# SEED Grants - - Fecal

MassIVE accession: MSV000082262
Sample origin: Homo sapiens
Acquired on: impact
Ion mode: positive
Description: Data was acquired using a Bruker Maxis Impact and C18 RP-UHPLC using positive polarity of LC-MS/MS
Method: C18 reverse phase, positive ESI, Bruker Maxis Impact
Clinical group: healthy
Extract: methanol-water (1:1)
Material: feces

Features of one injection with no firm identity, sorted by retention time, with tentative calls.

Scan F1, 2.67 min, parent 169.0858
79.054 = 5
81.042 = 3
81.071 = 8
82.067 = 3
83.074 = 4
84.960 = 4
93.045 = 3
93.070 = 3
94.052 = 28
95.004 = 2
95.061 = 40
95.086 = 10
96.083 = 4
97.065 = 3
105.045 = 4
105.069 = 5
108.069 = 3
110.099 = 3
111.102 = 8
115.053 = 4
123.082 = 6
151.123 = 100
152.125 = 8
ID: Ion formula C9H13O3+; adduct and structure open. This scan alone may not settle the call. Much of the strong signal is not assigned to this ion.

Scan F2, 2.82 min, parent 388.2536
87.044 = 5 C4H7O2+
89.060 = 97 C4H9O2+
90.063 = 6
107.070 = 3
133.086 = 100 C6H13O3+
134.090 = 8
177.113 = 32 C8H17O4+
178.117 = 2
221.138 = 3
283.177 = 3
327.201 = 3
371.228 = 15 C16H35O9+ (NH3 lost)
372.231 = 3
ID: Likely Octaethylene glycol, OCCOCCOCCOCCOCCOCCOCCOCCO (C16H34O9, [M+NH4]+). Likely class: Organooxygen compounds.
Candidates for C16H34O9 [M+NH4]+, with the chance of each: Octaethylene glycol, OCCOCCOCCOCCOCCOCCOCCOCCO, p=0.89; other, p=0.11

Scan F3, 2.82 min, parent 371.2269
89.060 = 100 C4H9O2+
95.050 = 4
99.042 = 9 C5H7O2+
107.068 = 4
133.086 = 73 C6H13O3+
137.057 = 6
151.081 = 4
167.075 = 4
177.111 = 19 C8H17O4+ (C8H18O5 lost)
189.106 = 4
193.084 = 5
193.135 = 6
205.092 = 5
205.129 = 4
211.144 = 5
233.122 = 6
235.143 = 7
244.090 = 5
251.140 = 5
333.179 = 4
333.220 = 5
335.200 = 5
335.230 = 4
351.224 = 6
352.180 = 5
353.208 = 9
353.237 = 7
369.189 = 28
ID: Tentatively Octaethylene glycol, OCCOCCOCCOCCOCCOCCOCCOCCO (C16H34O9, [M+H]+). This scan alone may not settle the call.
Candidates for C16H34O9 [M+H]+, with the chance of each: Octaethylene glycol, OCCOCCOCCOCCOCCOCCOCCOCCO, p=0.64; other, p=0.36
